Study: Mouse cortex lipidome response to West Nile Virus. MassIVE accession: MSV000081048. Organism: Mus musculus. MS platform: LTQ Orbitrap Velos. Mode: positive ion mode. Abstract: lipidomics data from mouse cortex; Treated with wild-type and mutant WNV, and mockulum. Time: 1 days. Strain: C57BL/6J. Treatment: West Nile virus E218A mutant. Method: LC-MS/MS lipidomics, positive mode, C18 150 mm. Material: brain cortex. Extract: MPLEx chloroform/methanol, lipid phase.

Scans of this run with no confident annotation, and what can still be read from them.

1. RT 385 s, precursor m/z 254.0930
125.0149=53 [C7H6Cl+]
163.0305=8 [C10H8Cl+ (C3H9NO2 lost)]
177.0460=5 [C11H10Cl+ (C2H7NO2 lost)]
179.0616=60 [C11H12Cl+ (C2H5NO2 lost)]
189.0459=7 [C12H10Cl+ (CH7NO2 lost)]
200.1064=8 [C13H14NO+ (H3ClO lost)]
201.1143=5
207.0565=100 [C12H12ClO+ (CH5NO lost)]
208.0881=4 [C12H15ClN+ (CH2O2 lost)]
236.0829=25 [C13H15ClNO+ (H2O lost)]
254.0932=24 [precursor]
Assignment: [M+H]+ of C13H16ClNO2; best candidate, uncertain: 2-(2-chlorophenyl)-2-[hydroxy(methyl)amino]cyclohexan-1-one, CN(O)C1(c2ccccc2Cl)CCCCC1=O. Class: Benzene and substituted derivatives. (p = 0.56).
Possible structures for C13H16ClNO2 [M+H]+ (probability): 2-(2-chlorophenyl)-2-[hydroxy(methyl)amino]cyclohexan-1-one, CN(O)C1(c2ccccc2Cl)CCCCC1=O, p=0.56; Cyclohexanone, 2-(2-chlorophenyl)-6-hydroxy-2-(methylamino), CNC1(c2ccccc2Cl)CCCC(O)C1=O, p=0.14; other, p=0.30

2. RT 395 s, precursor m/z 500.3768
115.0750=12 [C6H11O2+]
117.0906=100 [C6H13O2+]
175.1322=36 [C9H19O3+]
233.1733=11 [C12H25O4+]
Assignment: Likely PPG (8), CC(O)COC(C)COC(C)COC(C)COC(C)COC(C)COC(C)COC(C)CO (C24H50O9, [M+NH4]+). Class: Organooxygen compounds. (p = 0.75).
Possible structures for C24H50O9 [M+NH4]+ (probability): PPG (8), CC(O)COC(C)COC(C)COC(C)COC(C)COC(C)COC(C)COC(C)CO, p=0.75; OCCCOCCCOCCCOCCCOCCCOCCCOCCCOCCCO, p=0.05; CC(O)COC(C)COC(C)COC(C)COCC(C)OCC(C)OCC(C)OCC(C)O, p=0.04; other, p=0.16

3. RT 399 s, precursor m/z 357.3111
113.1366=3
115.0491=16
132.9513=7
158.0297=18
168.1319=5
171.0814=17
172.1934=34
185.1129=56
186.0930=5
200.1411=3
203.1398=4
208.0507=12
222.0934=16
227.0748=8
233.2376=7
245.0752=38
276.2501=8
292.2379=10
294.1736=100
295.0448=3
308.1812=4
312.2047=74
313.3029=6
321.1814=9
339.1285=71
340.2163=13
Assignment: Best ion formula, uncertain: C20H41N2O3+. A better scan would help confirm this. Some main peaks are unassigned, so the spectrum may be mixed.

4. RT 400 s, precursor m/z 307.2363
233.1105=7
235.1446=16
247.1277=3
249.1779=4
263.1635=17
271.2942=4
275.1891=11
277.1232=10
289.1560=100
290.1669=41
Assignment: Best ion formula, uncertain: C18H31N2O2+. Some main peaks are unassigned, so the spectrum may be mixed.

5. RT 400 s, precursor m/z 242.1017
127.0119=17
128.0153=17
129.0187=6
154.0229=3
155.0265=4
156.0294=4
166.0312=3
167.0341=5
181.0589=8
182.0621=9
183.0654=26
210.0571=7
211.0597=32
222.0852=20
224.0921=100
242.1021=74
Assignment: Neutral losses: H2O to 224.0921, CH5N to 211.0597. Candidate ion formulas, none certain: C11H16NO5+ (41% of fragment height). Top candidate: [M+H]+ of C11H15NO5. Assuming C11H16NO5+: assigned ions: 224.0921 C11H14NO4+, 211.0597 C10H11O5+, 183.0654 C9H11O4+, 167.0341 C8H7O4+, 156.0294 C6H6NO4+.

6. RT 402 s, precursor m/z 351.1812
129.0908=7 [C7H13O2+]
206.0726=18 [C12H13ClN+]
223.0990=100 [C12H16ClN2+]
333.1747=5
351.1835=31 [precursor]
Assignment: Best ion formula, uncertain: C19H28ClN2O2+. A better scan would help confirm this. (p = 0.67)

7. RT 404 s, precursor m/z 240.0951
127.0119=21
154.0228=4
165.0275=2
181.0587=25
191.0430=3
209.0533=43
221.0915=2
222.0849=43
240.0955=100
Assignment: Neutral losses: H2O to 222.0849, CH5N to 209.0533.

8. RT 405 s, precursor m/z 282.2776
95.0853=10 [C7H11+]
97.0646=4 [C6H9O+]
97.1010=15 [C7H13+]
100.0754=7 [C5H10NO+]
107.0852=4 [C8H11+]
109.1009=9 [C8H13+]
111.0802=6 [C7H11O+]
111.1166=11 [C8H15+]
114.0910=12 [C6H12NO+]
121.1009=9 [C9H13+]
123.1165=5 [C9H15+]
125.0956=6 [C8H13O+]
125.1320=3 [C9H17+]
128.1066=9 [C7H14NO+]
135.1164=14 [C10H15+]
137.1319=3 [C10H17+]
139.1113=5 [C9H15O+]
142.1221=7 [C8H16NO+]
149.1320=12 [C11H17+]
151.1474=3 [C11H19+]
153.1269=4 [C10H17O+]
156.1379=5 [C9H18NO+]
163.1476=8
165.1632=3 [C12H21+]
167.1425=3 [C11H19O+]
170.1534=4 [C10H20NO+]
177.1631=5
184.1689=4 [C11H22NO+ (C7H14 lost)]
191.1787=5
195.1738=2 [C13H23O+ (C5H13N lost)]
198.1846=4 [C12H24NO+ (C6H12 lost)]
212.2000=3 [C13H26NO+ (C5H10 lost)]
226.2160=3 [C14H28NO+ (C4H8 lost)]
247.2412=36 [C18H31+ (H2O + NH3 lost)]
265.2517=32 [C18H33O+ (NH3 lost)]
282.2784=100 [precursor]
Assignment: Tentatively the lipid FA 18:1 amide (C18H35NO, [M+H]+). (p = 0.53)

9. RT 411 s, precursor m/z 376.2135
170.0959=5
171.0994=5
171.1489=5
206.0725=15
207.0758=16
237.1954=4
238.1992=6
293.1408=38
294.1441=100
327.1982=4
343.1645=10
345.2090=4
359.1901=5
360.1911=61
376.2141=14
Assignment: Best ion formula, uncertain: C21H31ClN3O+. A better scan would help confirm this. Some main peaks are unassigned, so the spectrum may be mixed.

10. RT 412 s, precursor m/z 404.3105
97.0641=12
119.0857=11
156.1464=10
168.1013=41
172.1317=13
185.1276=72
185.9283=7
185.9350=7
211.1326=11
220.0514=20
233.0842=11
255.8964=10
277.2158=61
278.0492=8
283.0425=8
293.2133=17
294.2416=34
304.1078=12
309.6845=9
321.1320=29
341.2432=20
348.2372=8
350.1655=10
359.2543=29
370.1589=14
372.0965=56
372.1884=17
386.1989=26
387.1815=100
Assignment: Neutral losses: C2H7N to 359.2543. By mass alone: 119.0857 C9H11+.

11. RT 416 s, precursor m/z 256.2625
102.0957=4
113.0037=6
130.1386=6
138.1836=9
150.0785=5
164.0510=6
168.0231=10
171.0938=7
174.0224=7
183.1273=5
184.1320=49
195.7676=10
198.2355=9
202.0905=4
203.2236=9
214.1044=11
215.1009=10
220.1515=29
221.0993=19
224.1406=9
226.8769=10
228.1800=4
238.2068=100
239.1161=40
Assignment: Best ion formula, uncertain: C16H34NO+. A better scan would help confirm this. Some main peaks are unassigned, so the spectrum may be mixed.

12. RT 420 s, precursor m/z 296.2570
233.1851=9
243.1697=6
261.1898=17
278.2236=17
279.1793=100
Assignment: The ion is C18H34NO2+. A better scan would help confirm this. Some main peaks are unassigned, so the spectrum may be mixed.

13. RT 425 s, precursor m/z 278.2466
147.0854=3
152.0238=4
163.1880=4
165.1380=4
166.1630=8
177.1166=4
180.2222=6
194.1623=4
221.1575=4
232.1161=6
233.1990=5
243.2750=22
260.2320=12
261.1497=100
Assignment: Best ion formula, uncertain: C18H32NO+. Some main peaks are unassigned, so the spectrum may be mixed.

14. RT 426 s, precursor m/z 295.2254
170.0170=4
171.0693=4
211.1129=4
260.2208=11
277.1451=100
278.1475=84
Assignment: The ion is C18H31O3+. A better scan would help confirm this. Some main peaks are unassigned, so the spectrum may be mixed.

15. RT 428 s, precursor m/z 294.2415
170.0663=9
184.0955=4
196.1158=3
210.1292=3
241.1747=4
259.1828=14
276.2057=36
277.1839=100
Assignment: The ion is C18H32NO2+. A better scan would help confirm this. Some main peaks are unassigned, so the spectrum may be mixed.

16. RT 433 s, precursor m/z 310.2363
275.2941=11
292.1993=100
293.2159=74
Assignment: The ion is C18H32NO3+. A better scan would help confirm this. Some main peaks are unassigned, so the spectrum may be mixed.
